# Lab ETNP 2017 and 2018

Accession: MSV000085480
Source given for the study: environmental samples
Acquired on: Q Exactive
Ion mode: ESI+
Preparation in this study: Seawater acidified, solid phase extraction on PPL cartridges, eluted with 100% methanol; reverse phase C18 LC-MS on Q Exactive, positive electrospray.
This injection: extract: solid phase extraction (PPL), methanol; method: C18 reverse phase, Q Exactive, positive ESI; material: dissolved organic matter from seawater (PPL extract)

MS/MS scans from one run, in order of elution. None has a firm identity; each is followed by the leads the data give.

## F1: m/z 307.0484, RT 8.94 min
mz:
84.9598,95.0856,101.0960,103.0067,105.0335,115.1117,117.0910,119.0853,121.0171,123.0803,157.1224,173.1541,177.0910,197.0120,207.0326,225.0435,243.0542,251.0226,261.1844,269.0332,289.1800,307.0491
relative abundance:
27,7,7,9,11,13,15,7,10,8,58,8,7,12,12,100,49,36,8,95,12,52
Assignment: Reads as metal adduct ion. A better scan would help confirm this. Confidence 0.86.

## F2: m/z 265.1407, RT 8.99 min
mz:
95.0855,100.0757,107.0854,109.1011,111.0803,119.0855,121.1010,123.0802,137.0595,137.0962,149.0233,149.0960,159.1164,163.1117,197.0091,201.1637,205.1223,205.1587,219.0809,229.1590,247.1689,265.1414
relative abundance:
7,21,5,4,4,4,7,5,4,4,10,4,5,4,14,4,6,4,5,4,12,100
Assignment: Ion C13H22NaO4+, likely [M+Na]+ of C13H22O4; structure open. This ion alone may not settle the call. Confidence 0.86.
Annotated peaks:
- 95.0855 C7H11+
- 107.0854 C8H11+
- 109.1011 C8H13+
- 111.0803 C7H11O+
- 119.0855 C9H11+
- 121.1010 C9H13+
- 123.0802 C8H11O+
- 137.0595 C8H9O2+
- 137.0962 C9H13O+
- 149.0960 C10H13O+
- 159.1164 C12H15+
- 163.1117 C11H15O+
- 205.1223 C13H17O2+
- 265.1414 C13H22NaO4+ precursor

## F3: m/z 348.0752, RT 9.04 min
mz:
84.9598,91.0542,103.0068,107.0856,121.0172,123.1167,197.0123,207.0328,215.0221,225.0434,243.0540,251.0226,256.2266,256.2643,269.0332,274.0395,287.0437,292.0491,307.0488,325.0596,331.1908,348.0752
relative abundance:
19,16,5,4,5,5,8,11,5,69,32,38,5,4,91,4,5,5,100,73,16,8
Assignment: Reads as metal adduct ion. Confidence 0.64.

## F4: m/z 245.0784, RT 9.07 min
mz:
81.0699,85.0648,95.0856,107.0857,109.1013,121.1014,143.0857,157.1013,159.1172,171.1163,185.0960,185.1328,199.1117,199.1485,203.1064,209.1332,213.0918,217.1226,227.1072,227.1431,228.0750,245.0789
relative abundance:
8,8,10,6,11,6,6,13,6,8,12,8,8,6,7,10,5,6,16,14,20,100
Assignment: Best ion formula, uncertain: C12H14NaO4+.

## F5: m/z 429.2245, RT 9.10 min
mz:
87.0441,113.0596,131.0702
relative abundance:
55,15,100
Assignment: Best ion formula, uncertain: C18H38O9P+. Confidence 0.59.
Annotated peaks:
- 87.0441 C4H7O2+
- 113.0596 C6H9O2+
- 131.0702 C6H11O3+

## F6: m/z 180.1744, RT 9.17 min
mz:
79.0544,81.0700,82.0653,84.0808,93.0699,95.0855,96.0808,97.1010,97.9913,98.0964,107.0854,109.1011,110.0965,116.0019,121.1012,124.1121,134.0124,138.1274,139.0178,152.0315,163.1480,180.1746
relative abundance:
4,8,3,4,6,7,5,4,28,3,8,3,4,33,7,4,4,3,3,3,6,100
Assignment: The ion is C12H22N+. A better scan would help confirm this. Confidence 0.97.
Annotated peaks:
- 79.0544 C6H7+
- 81.0700 C6H9+
- 82.0653 C5H8N+
- 84.0808 C5H10N+
- 93.0699 C7H9+
- 95.0855 C7H11+
- 96.0808 C6H10N+
- 97.1010 C7H13+
- 98.0964 C6H12N+
- 107.0854 C8H11+
- 109.1011 C8H13+
- 110.0965 C7H12N+
- 121.1012 C9H13+
- 124.1121 C8H14N+
- 138.1274 C9H16N+
- 163.1480 C12H19+
- 180.1746 C12H22N+ precursor

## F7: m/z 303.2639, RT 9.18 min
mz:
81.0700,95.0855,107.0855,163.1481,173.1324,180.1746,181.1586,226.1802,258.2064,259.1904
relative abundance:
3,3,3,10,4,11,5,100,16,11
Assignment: Best ion formula, uncertain: C16H35N2O3+. Confidence 0.60.
Annotated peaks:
- 163.1481 C12H19+
- 226.1802 C13H24NO2+
- 258.2064 C14H28NO3+

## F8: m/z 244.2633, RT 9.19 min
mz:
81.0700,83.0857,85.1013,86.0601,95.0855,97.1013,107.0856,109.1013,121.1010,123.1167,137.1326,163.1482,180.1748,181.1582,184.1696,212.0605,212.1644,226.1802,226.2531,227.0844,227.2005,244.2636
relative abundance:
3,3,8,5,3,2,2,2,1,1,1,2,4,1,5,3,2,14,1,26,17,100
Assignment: Best ion formula, uncertain: C15H34NO+. This spectrum alone may not be enough to confirm it.

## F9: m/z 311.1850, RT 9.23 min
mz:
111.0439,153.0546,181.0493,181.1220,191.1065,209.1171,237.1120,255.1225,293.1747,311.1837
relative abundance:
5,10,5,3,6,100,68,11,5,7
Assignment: Ion C17H27O5+, likely [M+H]+ of C17H26O5; structure open. Confidence 0.83.
Annotated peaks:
- 111.0439 C6H7O2+
- 153.0546 C8H9O3+
- 181.0493 C9H9O4+
- 191.1065 C12H15O2+
- 209.1171 C12H17O3+
- 237.1120 C13H17O4+
- 255.1225 C13H19O5+
- 293.1747 C17H25O4+
- 311.1837 C17H27O5+ precursor

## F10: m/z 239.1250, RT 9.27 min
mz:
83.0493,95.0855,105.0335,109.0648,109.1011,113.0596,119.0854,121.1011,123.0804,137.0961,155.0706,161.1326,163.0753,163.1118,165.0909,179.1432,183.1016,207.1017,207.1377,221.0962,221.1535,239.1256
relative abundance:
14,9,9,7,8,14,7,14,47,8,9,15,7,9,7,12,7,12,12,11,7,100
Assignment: Ion C11H20NaO4+, likely [M+Na]+ of C11H20O4; structure open. A better scan would help confirm this. Confidence 0.87.
Annotated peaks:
- 83.0493 C5H7O+
- 95.0855 C7H11+
- 105.0335 C7H5O+
- 109.0648 C7H9O+
- 109.1011 C8H13+
- 113.0596 C6H9O2+
- 119.0854 C9H11+
- 121.1011 C9H13+
- 123.0804 C8H11O+
- 137.0961 C9H13O+
- 155.0706 C8H11O3+
- 163.1118 C11H15O+
- 165.0909 C10H13O2+
- 183.1016 C10H15O3+
- 239.1256 C11H20NaO4+ precursor

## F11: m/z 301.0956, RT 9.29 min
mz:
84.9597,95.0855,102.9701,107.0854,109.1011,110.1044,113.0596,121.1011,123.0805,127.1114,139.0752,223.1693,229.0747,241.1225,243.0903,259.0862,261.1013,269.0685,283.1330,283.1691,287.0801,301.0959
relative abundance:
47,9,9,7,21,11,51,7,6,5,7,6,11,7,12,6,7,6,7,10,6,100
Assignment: Best ion formula, uncertain: C14H15FN2NaO3+. Confidence 0.57.
Annotated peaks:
- 95.0855 C7H11+
- 107.0854 C8H11+
- 109.1011 C8H13+
- 113.0596 C6H9O2+
- 121.1011 C9H13+
- 123.0805 C8H11O+
- 139.0752 C8H11O2+
- 229.0747 C11H11FN2NaO+
- 243.0903 C12H13FN2NaO+
- 259.0862 C12H13FN2NaO2+
- 287.0801 C13H13FN2NaO3+
- 301.0959 C14H15FN2NaO3+ precursor
Structure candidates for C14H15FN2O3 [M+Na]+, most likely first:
- CCOC(=O)C1=C(C)NC(=O)NC1c1ccc(F)cc1 (38%)
- none of these (62%)

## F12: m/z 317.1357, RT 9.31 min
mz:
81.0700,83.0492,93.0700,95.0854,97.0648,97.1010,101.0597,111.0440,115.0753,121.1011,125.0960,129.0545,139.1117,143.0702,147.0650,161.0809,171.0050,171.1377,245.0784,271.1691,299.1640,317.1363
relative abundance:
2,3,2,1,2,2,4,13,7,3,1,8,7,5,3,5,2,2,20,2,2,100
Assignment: Best ion formula, uncertain: C16H22NaO5+. Confidence 0.56.
Annotated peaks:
- 81.0700 C6H9+
- 83.0492 C5H7O+
- 93.0700 C7H9+
- 95.0854 C7H11+
- 97.0648 C6H9O+
- 97.1010 C7H13+
- 101.0597 C5H9O2+
- 111.0440 C6H7O2+
- 115.0753 C6H11O2+
- 121.1011 C9H13+
- 125.0960 C8H13O+
- 129.0545 C6H9O3+
- 139.1117 C9H15O+
- 143.0702 C7H11O3+
- 147.0650 C6H11O4+
- 161.0809 C7H13O4+
- 171.1377 C10H19O2+
- 245.0784 C12H14NaO4+
- 317.1363 C16H22NaO5+ precursor

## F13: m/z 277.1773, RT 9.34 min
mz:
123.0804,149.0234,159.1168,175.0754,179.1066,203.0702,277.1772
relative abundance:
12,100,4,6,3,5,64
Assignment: Best ion formula, uncertain: C15H26NaO3+.

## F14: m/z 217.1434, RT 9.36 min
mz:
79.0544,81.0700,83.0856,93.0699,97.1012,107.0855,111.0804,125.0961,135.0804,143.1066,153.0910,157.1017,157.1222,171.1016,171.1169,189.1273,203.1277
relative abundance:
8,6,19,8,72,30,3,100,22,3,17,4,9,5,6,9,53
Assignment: [M+H]+ of C11H20O4, probably Dimethyl azelate, COC(=O)CCCCCCCC(=O)OC. Likely class: Fatty Acyls. Confidence 0.71.
Annotated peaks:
- 79.0544 C6H7+
- 81.0700 C6H9+
- 83.0856 C6H11+
- 93.0699 C7H9+
- 97.1012 C7H13+
- 107.0855 C8H11+
- 125.0961 C8H13O+
- 135.0804 C9H11O+
- 153.0910 C9H13O2+
- 157.1222 C9H17O2+ (piece *CCCCCCCC(=O)OC)
- 171.1016 C9H15O3+
- 203.1277 C10H19O4+
Structure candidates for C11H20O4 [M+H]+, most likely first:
- Dimethyl azelate, COC(=O)CCCCCCCC(=O)OC (71%)
- 10-Methoxy-10-oxodecanoic acid, COC(=O)CCCCCCCCC(=O)O (4%)
- none of these (25%)

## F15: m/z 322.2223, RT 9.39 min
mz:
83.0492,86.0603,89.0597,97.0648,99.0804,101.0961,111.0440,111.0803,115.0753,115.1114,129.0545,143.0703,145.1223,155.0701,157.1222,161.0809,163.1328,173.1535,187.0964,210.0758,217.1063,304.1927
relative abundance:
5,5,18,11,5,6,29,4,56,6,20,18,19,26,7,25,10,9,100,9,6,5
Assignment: The ion is C15H32NO6+. Confidence 1.00.
Annotated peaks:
- 83.0492 C5H7O+
- 89.0597 C4H9O2+
- 97.0648 C6H9O+
- 99.0804 C6H11O+
- 101.0961 C6H13O+
- 111.0440 C6H7O2+
- 111.0803 C7H11O+
- 115.0753 C6H11O2+
- 115.1114 C7H15O+
- 129.0545 C6H9O3+
- 143.0703 C7H11O3+
- 145.1223 C8H17O2+
- 155.0701 C8H11O3+
- 157.1222 C9H17O2+
- 161.0809 C7H13O4+
- 163.1328 C8H19O3+
- 173.1535 C10H21O2+

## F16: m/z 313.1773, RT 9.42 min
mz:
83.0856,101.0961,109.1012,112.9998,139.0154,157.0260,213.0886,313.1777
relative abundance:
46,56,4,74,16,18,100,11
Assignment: Small ions: 101.0961 C6H13O+, 83.0856 C6H11+. Ranked ion formulas (unconfirmed): C13H30O6P+ 0.24. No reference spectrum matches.

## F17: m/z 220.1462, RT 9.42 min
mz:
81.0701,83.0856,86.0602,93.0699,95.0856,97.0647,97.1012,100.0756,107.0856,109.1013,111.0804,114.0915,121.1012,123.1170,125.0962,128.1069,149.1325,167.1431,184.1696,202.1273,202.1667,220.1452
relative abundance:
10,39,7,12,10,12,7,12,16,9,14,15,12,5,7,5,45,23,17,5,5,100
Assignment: Best ion formula, uncertain: C11H23ClNO+. Confidence 0.78.
Annotated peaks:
- 81.0701 C6H9+
- 83.0856 C6H11+
- 86.0602 C4H8NO+
- 93.0699 C7H9+
- 95.0856 C7H11+
- 97.0647 C6H9O+
- 97.1012 C7H13+
- 100.0756 C5H10NO+
- 107.0856 C8H11+
- 109.1013 C8H13+
- 111.0804 C7H11O+
- 114.0915 C6H12NO+
- 123.1170 C9H15+
- 128.1069 C7H14NO+
- 184.1696 C11H22NO+
- 220.1452 C11H23ClNO+ precursor

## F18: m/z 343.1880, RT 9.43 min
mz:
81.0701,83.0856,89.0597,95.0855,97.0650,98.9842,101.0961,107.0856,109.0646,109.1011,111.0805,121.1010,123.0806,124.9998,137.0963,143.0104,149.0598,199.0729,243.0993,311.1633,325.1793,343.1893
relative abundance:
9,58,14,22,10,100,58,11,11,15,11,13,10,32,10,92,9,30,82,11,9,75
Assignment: [M+H]+ of C14H31O7P; best candidate, uncertain: bis(2-butoxyethyl) 2-hydroxyethyl phosphate, CCCCOCCOP(=O)(OCCO)OCCOCCCC. Likely class: Organic phosphoric acids and derivatives. Confidence 0.59.
Annotated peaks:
- 81.0701 C6H9+
- 83.0856 C6H11+
- 89.0597 C4H9O2+
- 95.0855 C7H11+
- 97.0650 C6H9O+
- 98.9842 H4O4P+
- 101.0961 C6H13O+
- 107.0856 C8H11+
- 109.0646 C7H9O+
- 109.1011 C8H13+
- 111.0805 C7H11O+
- 121.1010 C9H13+
- 123.0806 C8H11O+
- 124.9998 C2H6O4P+
- 137.0963 C9H13O+
- 143.0104 C2H8O5P+
- 149.0598 C9H9O2+
- 199.0729 C6H16O5P+
- 243.0993 C8H20O6P+
- 343.1893 C14H32O7P+ precursor
Structure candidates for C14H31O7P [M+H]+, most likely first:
- bis(2-butoxyethyl) 2-hydroxyethyl phosphate, CCCCOCCOP(=O)(OCCO)OCCOCCCC (59%)
- CCCCOCCOCCOP(=O)(O)OCCOCCCC (in silico) (5%)
- none of these (36%)

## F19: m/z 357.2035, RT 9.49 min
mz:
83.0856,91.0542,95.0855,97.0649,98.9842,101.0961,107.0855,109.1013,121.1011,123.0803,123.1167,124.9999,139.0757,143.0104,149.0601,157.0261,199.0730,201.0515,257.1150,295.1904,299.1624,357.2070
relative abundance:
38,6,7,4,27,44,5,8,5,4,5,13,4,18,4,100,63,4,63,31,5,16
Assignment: Ion C20H30NaO4+, likely [M+Na]+ of C20H30O4; structure open. A better scan would help confirm this. Confidence 0.75.
Annotated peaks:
- 83.0856 C6H11+
- 91.0542 C7H7+
- 95.0855 C7H11+
- 101.0961 C6H13O+
- 107.0855 C8H11+
- 109.1013 C8H13+
- 121.1011 C9H13+
- 123.0803 C8H11O+
- 123.1167 C9H15+
- 139.0757 C8H11O2+
- 143.0104 C7H4NaO2+
- 149.0601 C9H9O2+
- 157.0261 C8H6NaO2+
- 199.0730 C11H12NaO2+
- 201.0515 C10H10NaO3+
- 257.1150 C14H18NaO3+
- 295.1904 C17H27O4+
- 299.1624 C17H24NaO3+
- 357.2070 C20H30NaO4+ precursor

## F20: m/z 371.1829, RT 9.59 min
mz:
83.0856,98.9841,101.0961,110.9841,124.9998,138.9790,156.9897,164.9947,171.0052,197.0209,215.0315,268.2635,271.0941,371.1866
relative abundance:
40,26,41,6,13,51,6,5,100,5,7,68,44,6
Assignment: Small ions: 101.0961 C6H13O+, 83.0856 C6H11+. No formula scored well. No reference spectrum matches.

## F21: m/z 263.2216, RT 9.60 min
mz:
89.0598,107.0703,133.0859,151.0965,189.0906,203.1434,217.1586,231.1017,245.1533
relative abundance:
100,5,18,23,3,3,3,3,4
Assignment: [M+H]+ of C14H30O4; a weak lead is 2-[2-(2-octoxyethoxy)ethoxy]ethanol, CCCCCCCCOCCOCCOCCO or something close to it. Likely class: Organooxygen compounds. Confidence 0.51.
Annotated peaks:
- 107.0703 C4H11O3+
- 151.0965 C6H15O4+
Structure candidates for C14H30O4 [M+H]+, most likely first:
- 2-[2-(2-octoxyethoxy)ethoxy]ethanol, CCCCCCCCOCCOCCOCCO (20%)
- none of these (80%)

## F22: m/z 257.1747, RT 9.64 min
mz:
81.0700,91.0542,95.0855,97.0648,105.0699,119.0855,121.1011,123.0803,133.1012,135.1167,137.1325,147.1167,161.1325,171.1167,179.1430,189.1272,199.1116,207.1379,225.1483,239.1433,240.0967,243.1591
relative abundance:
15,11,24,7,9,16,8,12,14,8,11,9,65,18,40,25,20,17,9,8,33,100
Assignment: Tentatively the lipid FA 13:2;O2 methyl ester (C14H24O4, [M+H]+). Confidence 0.56.
Annotated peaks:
- 81.0700 C6H9+
- 91.0542 C7H7+
- 95.0855 C7H11+
- 97.0648 C6H9O+
- 105.0699 C8H9+
- 119.0855 C9H11+
- 121.1011 C9H13+
- 123.0803 C8H11O+
- 133.1012 C10H13+
- 135.1167 C10H15+
- 137.1325 C10H17+
- 147.1167 C11H15+
- 161.1325 C12H17+
- 171.1167 C13H15+
- 179.1430 C12H19O+
- 189.1272 C13H17O+
- 207.1379 C13H19O2+
- 225.1483 C13H21O3+
- 243.1591 C13H23O4+
